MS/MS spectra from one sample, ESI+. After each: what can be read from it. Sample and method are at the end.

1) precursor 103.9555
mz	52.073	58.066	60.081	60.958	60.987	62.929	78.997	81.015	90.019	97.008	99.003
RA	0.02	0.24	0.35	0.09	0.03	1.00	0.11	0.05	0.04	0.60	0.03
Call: No confident formula. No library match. tR 6.3 min.

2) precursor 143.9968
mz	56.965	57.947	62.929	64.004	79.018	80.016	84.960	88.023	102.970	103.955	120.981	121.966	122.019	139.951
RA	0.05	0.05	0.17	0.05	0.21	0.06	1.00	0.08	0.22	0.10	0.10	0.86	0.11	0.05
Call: Likely inorganic or metal-containing ion. Estimated probability 0.80. tR 6.0 min.

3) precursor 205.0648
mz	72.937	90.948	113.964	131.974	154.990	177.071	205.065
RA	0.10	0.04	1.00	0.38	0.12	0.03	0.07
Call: Tentative composition C15H9O+. This ion alone may not settle the call. Some main peaks are unassigned, so the spectrum may be mixed. tR 6.3 min.

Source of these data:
Acquired on: Q Exactive
Method: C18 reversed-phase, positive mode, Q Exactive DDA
Run type: blank
Dataset: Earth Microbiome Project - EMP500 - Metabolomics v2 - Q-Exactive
